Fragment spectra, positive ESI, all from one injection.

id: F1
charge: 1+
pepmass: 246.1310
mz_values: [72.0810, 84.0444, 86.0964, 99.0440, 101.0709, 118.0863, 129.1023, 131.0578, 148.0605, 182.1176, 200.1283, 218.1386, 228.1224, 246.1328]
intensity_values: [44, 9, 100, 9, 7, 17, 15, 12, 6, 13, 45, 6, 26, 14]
Fragment formulas: 228.1224 C11H18NO4+, 200.1283 C10H18NO3+, 86.0964 C5H12N+, 72.0810 C4H10N+. Likely formula C11H19NO5 ([M+H]+, ion C11H20NO5+). Likely class: Carboxylic acids and derivatives. (p = 0.86). Observed at 0.5 min.

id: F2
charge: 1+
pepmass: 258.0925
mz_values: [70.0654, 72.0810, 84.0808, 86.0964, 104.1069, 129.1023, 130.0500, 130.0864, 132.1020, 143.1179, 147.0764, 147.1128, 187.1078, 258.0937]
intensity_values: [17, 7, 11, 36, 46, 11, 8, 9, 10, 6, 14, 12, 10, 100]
Tentative composition C9H17NNaO6+. Another ion of the same compound would help confirm this. (p = 0.71). Observed at 0.4 min.

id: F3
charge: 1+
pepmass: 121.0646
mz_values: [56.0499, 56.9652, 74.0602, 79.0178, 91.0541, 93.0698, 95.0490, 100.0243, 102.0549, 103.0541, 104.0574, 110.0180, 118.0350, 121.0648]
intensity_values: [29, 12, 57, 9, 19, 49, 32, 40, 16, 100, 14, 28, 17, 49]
Precursor loses H2O to 103.0541, CO to 93.0698, CH2O to 91.0541. Tentative composition C8H9O+. This scan alone may not settle the call. Observed at 0.5 min.

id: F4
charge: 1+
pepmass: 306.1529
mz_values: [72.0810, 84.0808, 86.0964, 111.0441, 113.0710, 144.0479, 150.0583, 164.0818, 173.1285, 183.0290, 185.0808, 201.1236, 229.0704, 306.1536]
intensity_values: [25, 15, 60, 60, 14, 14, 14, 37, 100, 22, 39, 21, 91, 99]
Tentative composition C13H24NO7+. This scan alone may not settle the call. (p = 0.64). Observed at 0.5 min.

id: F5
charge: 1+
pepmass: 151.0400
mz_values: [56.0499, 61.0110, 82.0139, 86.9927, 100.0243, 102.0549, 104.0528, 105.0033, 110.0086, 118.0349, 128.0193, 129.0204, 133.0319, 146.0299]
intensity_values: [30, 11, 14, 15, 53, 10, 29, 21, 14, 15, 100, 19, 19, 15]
Tentative composition C8H7O3+. This scan alone may not settle the call. Much of the strong signal is not assigned to this ion. Observed at 0.5 min.

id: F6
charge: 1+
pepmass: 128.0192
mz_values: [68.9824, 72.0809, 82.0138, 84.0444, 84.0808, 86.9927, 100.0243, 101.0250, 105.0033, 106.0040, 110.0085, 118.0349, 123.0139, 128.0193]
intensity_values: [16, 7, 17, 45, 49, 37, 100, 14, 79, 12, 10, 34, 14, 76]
Likely magnesium adduct ion: MgC3H6NO3+. (p = 0.73). Observed at 0.4 min.

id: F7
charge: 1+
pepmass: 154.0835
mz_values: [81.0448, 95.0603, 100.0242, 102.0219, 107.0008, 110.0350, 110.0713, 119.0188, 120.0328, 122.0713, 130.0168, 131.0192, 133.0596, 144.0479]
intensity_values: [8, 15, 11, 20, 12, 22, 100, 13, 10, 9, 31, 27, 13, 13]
Small ions: 95.0603 C5H7N2+, 81.0448 C4H5N2+. Observed at 0.4 min.

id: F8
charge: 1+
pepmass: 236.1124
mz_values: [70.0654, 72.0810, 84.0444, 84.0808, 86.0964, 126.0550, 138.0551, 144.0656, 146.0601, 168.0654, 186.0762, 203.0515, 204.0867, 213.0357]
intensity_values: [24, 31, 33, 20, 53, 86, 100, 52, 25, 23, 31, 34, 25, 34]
Precursor loses CH4O to 204.0867. Tentatively Methyl 2-acetamido-2-deoxy-glucopyranoside, COC1OC(CO)C(O)C(O)C1NC(C)=O or a related isomer (C9H17NO6, [M+H]+). (p = 0.67). Observed at 0.5 min.
Possible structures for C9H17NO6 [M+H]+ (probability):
- Methyl 2-acetamido-2-deoxy-glucopyranoside, COC1OC(CO)C(O)C(O)C1NC(C)=O, p=20%
- COC1C(O)C(CO)OC(O)C1NC(C)=O, p=3%
- something else, p=77%

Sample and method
Organism: Mus musculus
Mass spectrometer: Q Exactive
Preparation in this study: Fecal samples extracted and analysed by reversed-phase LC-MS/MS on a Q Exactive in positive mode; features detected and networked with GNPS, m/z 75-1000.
Treatment: air (control)
Health: healthy
Material: feces
Method: RPLC positive mode Q Exactive
Time: age 12 weeks
Genotype: Ldlr knockout
Medium: high-fat diet
Study: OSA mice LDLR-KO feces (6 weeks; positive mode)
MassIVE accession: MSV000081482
